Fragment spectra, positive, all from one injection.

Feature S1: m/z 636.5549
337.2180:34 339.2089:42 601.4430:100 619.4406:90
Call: Ion formula probably C39H74NO5+. A better scan would help confirm this. Much of the strong signal is not assigned to this ion. It comes off at 1343 s.

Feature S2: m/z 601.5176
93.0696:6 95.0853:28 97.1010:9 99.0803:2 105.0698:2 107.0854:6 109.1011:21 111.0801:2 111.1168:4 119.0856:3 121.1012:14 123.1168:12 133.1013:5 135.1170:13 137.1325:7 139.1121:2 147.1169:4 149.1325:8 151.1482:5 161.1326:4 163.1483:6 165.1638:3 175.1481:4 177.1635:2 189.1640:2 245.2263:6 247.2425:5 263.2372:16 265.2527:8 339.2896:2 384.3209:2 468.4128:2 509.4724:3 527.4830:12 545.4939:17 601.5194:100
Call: Ion formula probably C39H69O4+. Confidence 0.85. It comes off at 1345 s.

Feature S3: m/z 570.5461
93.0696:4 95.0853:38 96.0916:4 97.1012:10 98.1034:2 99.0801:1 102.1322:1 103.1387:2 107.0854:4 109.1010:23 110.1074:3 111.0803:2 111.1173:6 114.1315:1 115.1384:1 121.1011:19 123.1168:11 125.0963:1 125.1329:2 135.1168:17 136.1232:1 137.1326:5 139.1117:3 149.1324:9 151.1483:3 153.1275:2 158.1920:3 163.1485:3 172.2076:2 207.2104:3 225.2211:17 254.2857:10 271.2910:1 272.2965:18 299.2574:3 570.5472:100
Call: Ion formula probably C35H72NO4+. A better scan would help confirm this. Confidence 0.60. It comes off at 1357 s.

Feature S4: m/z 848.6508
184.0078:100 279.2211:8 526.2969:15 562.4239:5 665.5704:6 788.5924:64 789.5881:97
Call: [M+H]+ of PC O-42:6, C50H90NO7P. A better scan would help confirm this. Confidence 0.92. It comes off at 1363 s.

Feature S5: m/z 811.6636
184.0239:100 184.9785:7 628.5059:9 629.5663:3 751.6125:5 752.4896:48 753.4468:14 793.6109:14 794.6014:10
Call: Ion formula probably C47H92N2O6P+. A better scan would help confirm this. It comes off at 1326 s.

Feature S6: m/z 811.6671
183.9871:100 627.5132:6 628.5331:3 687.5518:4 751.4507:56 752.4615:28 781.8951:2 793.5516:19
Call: Ion formula C47H92N2O6P+; adduct and structure open. A better scan would help confirm this. Much of the strong signal is not assigned to this ion. It comes off at 1354 s.

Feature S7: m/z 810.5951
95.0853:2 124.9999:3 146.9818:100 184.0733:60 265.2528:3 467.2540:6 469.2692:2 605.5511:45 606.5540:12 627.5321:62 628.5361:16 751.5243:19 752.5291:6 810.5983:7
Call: Ion formula C44H86NNaO8P+; adduct and structure open. A better scan would help confirm this. Confidence 0.92. It comes off at 1318 s.

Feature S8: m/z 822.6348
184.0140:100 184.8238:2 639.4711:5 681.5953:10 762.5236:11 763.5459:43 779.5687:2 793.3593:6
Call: Ion formula probably C48H89NO7P+. A better scan would help confirm this. It comes off at 1339 s.

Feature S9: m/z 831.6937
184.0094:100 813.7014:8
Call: Ion formula probably C47H96N2O7P+. A better scan would help confirm this. Much of the strong signal is not assigned to this ion. It comes off at 1351 s.

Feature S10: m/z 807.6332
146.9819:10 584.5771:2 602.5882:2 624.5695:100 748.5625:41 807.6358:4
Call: A weak lead: SM 40:2;O2, C45H89N2O6P, [M+Na]+. Confidence 0.51. It comes off at 1334 s.

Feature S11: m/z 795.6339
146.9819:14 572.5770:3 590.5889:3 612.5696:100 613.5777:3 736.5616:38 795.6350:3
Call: Peaks explained: 736.5616 C41H80NNaO6P+, 146.9819 C2H5NaO4P+. C44H89N2NaO6P+; most likely C44H89N2O6P as [M+Na]+. No structure assigned. Likely class: Sphingolipids. Confidence 0.78. It comes off at 1361 s.

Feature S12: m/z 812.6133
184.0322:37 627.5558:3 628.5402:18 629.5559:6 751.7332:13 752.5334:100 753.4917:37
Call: C46H87NO8P+; most likely C46H86NO8P as [M+H]+. No structure assigned. Likely class: Glycerophospholipids. A better scan would help confirm this. Confidence 0.93. It comes off at 1316 s.

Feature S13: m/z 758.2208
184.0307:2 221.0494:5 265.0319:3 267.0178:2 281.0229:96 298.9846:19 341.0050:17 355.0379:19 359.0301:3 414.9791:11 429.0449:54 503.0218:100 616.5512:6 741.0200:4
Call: Likely siloxane background ion. A better scan would help confirm this. Confidence 0.93. It comes off at 1356 s.

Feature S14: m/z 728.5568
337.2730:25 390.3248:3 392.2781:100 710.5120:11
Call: Ion formula probably C41H79NO7P+. Likely class: Glycerophospholipids. Confidence 0.82. It comes off at 1320 s.

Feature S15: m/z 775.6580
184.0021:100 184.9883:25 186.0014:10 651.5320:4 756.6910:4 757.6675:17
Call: Ion formula probably C44H90N2O6P+. The selected precursor is its M+2 isotope peak. It comes off at 1361 s.

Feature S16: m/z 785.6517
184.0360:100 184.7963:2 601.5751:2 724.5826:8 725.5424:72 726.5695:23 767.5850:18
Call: C45H90N2O6P+; most likely C45H89N2O6P as [M+H]+. No structure assigned. It comes off at 1352 s.

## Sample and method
Species: Homo sapiens
Mass spectrometer: LTQ Velos ETD
Sample: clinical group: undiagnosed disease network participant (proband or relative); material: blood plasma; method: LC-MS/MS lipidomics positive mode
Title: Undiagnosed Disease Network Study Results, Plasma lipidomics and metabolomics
